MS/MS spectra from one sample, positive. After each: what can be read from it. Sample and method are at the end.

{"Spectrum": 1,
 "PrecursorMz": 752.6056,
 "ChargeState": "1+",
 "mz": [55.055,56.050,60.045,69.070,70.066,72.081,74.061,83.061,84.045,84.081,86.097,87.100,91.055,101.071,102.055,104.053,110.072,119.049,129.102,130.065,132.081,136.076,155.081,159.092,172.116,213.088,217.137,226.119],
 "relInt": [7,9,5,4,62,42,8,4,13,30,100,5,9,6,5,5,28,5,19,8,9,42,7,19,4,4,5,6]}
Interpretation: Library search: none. Formula: undetermined. Small ions: 110.072 C5H8N3+, 102.055 C4H8NO2+, 101.071 C4H9N2O+, 91.055 C7H7+, 86.097 C5H12N+, 84.081 C5H10N+, 84.045 C4H6NO+, 72.081 C4H10N+. RT 15.6 min.

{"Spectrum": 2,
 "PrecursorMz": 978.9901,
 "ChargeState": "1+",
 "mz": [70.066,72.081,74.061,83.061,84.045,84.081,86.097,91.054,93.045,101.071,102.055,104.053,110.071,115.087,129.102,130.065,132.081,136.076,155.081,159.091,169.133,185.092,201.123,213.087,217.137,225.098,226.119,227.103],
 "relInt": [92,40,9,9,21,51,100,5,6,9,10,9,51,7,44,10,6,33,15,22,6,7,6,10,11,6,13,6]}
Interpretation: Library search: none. Formula: undetermined. Small ions: 169.133 C9H17N2O+, 115.087 C5H11N2O+, 110.071 C5H8N3+, 102.055 C4H8NO2+, 101.071 C4H9N2O+, 93.045 C5H5N2+, 91.054 C7H7+, 86.097 C5H12N+, 84.081 C5H10N+, 84.045 C4H6NO+, 83.061 C4H7N2+, 74.061 C3H8NO+, 72.081 C4H10N+, 70.066 C4H8N+. RT 15.6 min.

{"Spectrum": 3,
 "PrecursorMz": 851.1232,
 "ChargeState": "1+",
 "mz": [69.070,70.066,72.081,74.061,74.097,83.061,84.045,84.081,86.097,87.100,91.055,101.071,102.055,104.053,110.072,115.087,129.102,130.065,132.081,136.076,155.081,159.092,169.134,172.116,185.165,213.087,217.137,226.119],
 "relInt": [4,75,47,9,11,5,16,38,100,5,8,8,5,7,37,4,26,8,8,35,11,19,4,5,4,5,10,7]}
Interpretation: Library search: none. Formula: undetermined. Small ions: 110.072 C5H8N3+, 102.055 C4H8NO2+, 101.071 C4H9N2O+, 91.055 C7H7+, 86.097 C5H12N+, 84.081 C5H10N+, 84.045 C4H6NO+, 83.061 C4H7N2+, 74.097 C4H12N+, 74.061 C3H8NO+. RT 15.7 min.

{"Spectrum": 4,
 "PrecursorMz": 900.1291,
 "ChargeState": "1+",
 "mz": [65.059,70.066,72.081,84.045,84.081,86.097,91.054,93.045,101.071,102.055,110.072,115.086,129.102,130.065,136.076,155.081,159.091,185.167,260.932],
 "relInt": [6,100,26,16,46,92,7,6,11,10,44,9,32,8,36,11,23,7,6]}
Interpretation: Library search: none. Formula: undetermined. Small ions: 115.086 C5H11N2O+, 110.072 C5H8N3+, 102.055 C4H8NO2+, 101.071 C4H9N2O+, 93.045 C5H5N2+, 91.054 C7H7+, 86.097 C5H12N+, 84.081 C5H10N+, 84.045 C4H6NO+, 70.066 C4H8N+. RT 15.7 min.

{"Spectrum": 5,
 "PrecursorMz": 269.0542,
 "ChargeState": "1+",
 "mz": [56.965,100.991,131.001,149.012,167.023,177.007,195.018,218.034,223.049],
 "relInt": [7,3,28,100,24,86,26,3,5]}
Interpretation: Reads as metal adduct ion. RT 15.8 min.

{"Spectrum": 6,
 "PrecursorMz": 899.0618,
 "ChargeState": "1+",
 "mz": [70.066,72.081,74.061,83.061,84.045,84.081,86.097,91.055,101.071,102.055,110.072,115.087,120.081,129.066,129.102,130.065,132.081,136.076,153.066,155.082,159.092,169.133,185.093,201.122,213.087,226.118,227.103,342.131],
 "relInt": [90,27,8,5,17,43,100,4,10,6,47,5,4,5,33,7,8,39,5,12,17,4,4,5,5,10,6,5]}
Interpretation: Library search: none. Formula: undetermined. Small ions: 110.072 C5H8N3+, 102.055 C4H8NO2+, 101.071 C4H9N2O+, 86.097 C5H12N+, 84.081 C5H10N+, 84.045 C4H6NO+. RT 15.8 min.

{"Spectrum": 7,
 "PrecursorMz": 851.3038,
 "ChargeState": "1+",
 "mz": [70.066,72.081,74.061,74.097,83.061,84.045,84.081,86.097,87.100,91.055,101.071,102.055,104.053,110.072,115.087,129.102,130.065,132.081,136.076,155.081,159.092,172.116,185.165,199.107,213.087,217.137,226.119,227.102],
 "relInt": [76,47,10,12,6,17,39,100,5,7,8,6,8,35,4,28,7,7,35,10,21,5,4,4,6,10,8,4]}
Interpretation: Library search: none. Formula: undetermined. Small ions: 110.072 C5H8N3+, 102.055 C4H8NO2+, 101.071 C4H9N2O+, 91.055 C7H7+, 86.097 C5H12N+, 84.081 C5H10N+, 84.045 C4H6NO+, 83.061 C4H7N2+, 74.097 C4H12N+, 74.061 C3H8NO+. RT 15.8 min.

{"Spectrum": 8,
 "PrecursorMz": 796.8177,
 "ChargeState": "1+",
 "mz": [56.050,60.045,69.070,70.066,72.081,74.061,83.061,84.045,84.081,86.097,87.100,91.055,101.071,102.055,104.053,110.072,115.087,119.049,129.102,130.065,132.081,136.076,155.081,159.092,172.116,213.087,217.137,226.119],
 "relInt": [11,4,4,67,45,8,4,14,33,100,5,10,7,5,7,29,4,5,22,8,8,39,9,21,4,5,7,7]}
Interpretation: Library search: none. Formula: undetermined. Small ions: 110.072 C5H8N3+, 102.055 C4H8NO2+, 101.071 C4H9N2O+, 91.055 C7H7+, 86.097 C5H12N+, 84.081 C5H10N+, 84.045 C4H6NO+, 74.061 C3H8NO+. RT 15.9 min.

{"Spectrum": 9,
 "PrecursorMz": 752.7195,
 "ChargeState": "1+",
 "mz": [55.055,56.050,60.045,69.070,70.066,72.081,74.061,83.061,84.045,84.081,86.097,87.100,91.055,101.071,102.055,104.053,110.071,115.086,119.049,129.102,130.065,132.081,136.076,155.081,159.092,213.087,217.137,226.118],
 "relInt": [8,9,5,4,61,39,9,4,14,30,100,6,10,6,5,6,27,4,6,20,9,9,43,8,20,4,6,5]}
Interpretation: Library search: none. Formula: undetermined. Small ions: 110.071 C5H8N3+, 102.055 C4H8NO2+, 101.071 C4H9N2O+, 91.055 C7H7+, 86.097 C5H12N+, 84.081 C5H10N+, 84.045 C4H6NO+, 74.061 C3H8NO+, 72.081 C4H10N+, 70.066 C4H8N+. RT 15.9 min.

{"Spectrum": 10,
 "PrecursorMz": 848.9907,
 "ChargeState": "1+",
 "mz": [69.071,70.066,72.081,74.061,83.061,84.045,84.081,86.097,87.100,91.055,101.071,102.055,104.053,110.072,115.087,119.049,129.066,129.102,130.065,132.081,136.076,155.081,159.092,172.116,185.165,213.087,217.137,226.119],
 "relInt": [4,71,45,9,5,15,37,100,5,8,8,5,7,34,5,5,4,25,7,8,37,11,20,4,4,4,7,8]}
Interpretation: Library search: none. Formula: undetermined. Small ions: 110.072 C5H8N3+, 101.071 C4H9N2O+, 91.055 C7H7+, 86.097 C5H12N+, 84.081 C5H10N+, 84.045 C4H6NO+, 83.061 C4H7N2+, 74.061 C3H8NO+, 72.081 C4H10N+, 70.066 C4H8N+. RT 15.9 min.

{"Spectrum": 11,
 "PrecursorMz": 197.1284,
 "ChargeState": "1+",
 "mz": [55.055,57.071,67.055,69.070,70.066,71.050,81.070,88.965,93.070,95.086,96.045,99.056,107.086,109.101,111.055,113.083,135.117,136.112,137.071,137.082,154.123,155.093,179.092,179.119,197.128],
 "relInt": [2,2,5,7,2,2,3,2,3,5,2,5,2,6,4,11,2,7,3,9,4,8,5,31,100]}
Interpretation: [M+H-H2O]+ of C10H18N2O3, probably Dethiobiotin, CC1NC(=O)NC1CCCCCC(=O)O. RT 16.0 min.
Candidates for C10H18N2O3 [M+H-H2O]+, with the chance of each: Dethiobiotin, CC1NC(=O)NC1CCCCCC(=O)O 0.89 | none of these 0.11
Peaks: 55.055 = C4H7+ | 57.071 = C4H9+ | 67.055 = C5H7+ | 69.070 = C5H9+ | 70.066 = C4H8N+ | 71.050 = C4H7O+ | 81.070 = C6H9+ | 93.070 = C7H9+ | 95.086 = C7H11+ | 96.045 = C5H6NO+ | 99.056 = C4H7N2O+ loss of C6H10O | 107.086 = C8H11+ loss of C2H6N2O2 | 109.101 = C8H13+ loss of C2H4N2O2 | 111.055 = C5H7N2O+ loss of C5H10O | 136.112 = C9H14N+ loss of CH3NO2 | 137.071 = C7H9N2O+ loss of C3H8O | 154.123 = C9H16NO+ loss of HNCO | 179.119 = C10H15N2O+ loss of H2O | 197.128 = precursor

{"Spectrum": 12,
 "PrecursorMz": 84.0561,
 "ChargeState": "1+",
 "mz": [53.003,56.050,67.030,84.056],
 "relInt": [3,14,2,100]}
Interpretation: Tentative composition C3H6N3+. RT 16.1 min.

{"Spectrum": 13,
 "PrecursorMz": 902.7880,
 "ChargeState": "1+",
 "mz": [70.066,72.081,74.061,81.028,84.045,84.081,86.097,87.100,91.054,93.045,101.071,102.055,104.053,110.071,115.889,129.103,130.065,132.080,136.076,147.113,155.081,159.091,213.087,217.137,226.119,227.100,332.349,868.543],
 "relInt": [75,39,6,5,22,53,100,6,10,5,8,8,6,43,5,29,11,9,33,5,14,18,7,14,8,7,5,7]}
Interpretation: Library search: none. Formula: undetermined. Small ions: 147.113 C6H15N2O2+, 110.071 C5H8N3+, 102.055 C4H8NO2+, 101.071 C4H9N2O+, 93.045 C5H5N2+, 91.054 C7H7+, 86.097 C5H12N+, 84.081 C5H10N+, 84.045 C4H6NO+, 72.081 C4H10N+. RT 16.2 min.

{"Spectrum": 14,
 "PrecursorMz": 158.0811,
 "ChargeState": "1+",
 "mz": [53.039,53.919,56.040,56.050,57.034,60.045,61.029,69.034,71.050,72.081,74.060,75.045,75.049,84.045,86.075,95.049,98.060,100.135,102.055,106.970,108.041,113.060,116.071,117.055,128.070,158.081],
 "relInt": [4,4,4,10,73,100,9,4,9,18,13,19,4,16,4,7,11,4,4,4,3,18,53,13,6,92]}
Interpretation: Likely formula C7H11NO3 ([M+H]+, ion C7H12NO3+). RT 16.4 min.
Candidates for C7H11NO3 [M+H]+, with the chance of each: N,N-diacetylpropanamide, CCC(=O)N(C(C)=O)C(C)=O 0.49 | none of these 0.51
Peaks: 56.050 = C3H6N+ | 57.034 = C3H5O+ | 60.045 = C2H6NO+ loss of C5H6O2 | 61.029 = C2H5O2+ loss of C5H7NO | 71.050 = C4H7O+ loss of C3H5NO2 | 72.081 = C4H10N+ loss of C3H2O3 | 74.060 = C3H8NO+ loss of C4H4O2 | 75.045 = C3H7O2+ loss of C4H5NO | 84.045 = C4H6NO+ loss of C3H6O2 | 95.049 = C6H7O+ loss of CH5NO2 | 98.060 = C5H8NO+ loss of C2H4O2 | 102.055 = C4H8NO2+ loss of C3H4O | 113.060 = C6H9O2+ loss of CH3NO | 116.071 = C5H10NO2+ loss of C2H2O | 117.055 = C5H9O3+ loss of C2H3N | 128.070 = C6H10NO2+ loss of CH2O | 158.081 = precursor

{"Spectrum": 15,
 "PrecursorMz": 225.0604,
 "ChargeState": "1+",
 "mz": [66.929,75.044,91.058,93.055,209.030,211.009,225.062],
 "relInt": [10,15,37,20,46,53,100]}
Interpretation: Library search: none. Formula: undetermined. Small ions: 93.055 C3H9O3+, 75.044 C3H7O2+. RT 16.4 min.

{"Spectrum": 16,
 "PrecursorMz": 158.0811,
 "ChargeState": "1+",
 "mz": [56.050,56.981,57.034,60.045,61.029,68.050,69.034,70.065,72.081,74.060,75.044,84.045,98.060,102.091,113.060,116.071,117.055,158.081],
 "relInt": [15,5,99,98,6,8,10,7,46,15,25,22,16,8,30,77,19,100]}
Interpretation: Likely formula C7H11NO3 ([M+H]+, ion C7H12NO3+). RT 17.0 min.
Candidates for C7H11NO3 [M+H]+, with the chance of each: N,N-diacetylpropanamide, CCC(=O)N(C(C)=O)C(C)=O 0.49 | none of these 0.51
Peaks: 56.050 = C3H6N+ | 57.034 = C3H5O+ | 60.045 = C2H6NO+ loss of C5H6O2 | 61.029 = C2H5O2+ loss of C5H7NO | 68.050 = C4H6N+ loss of C3H6O3 | 69.034 = C4H5O+ loss of C3H7NO2 | 70.065 = C4H8N+ loss of C3H4O3 | 72.081 = C4H10N+ loss of C3H2O3 | 74.060 = C3H8NO+ loss of C4H4O2 | 75.044 = C3H7O2+ loss of C4H5NO | 84.045 = C4H6NO+ loss of C3H6O2 | 98.060 = C5H8NO+ loss of C2H4O2 | 102.091 = C5H12NO+ loss of C2O2 | 113.060 = C6H9O2+ loss of CH3NO | 116.071 = C5H10NO2+ loss of C2H2O | 117.055 = C5H9O3+ loss of C2H3N | 158.081 = precursor

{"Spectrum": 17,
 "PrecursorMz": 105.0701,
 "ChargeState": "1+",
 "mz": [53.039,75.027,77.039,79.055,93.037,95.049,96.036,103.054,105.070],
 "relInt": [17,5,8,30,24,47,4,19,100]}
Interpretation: Composition C8H9+; not identified further. RT 17.4 min.

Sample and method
Acquired on: Q Exactive HF
Preparation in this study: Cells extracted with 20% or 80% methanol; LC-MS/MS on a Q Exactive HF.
Study design: Native and non-targeted metabolomics of cell extracts from Synechococcus elongatus PCC 7942 and Escherichia coli, wild type versus a deletion of the cutA gene, extracted with 20% or 80% methanol. Media (BG11, LB) are included as controls.
Run type: pooled QC
Dataset: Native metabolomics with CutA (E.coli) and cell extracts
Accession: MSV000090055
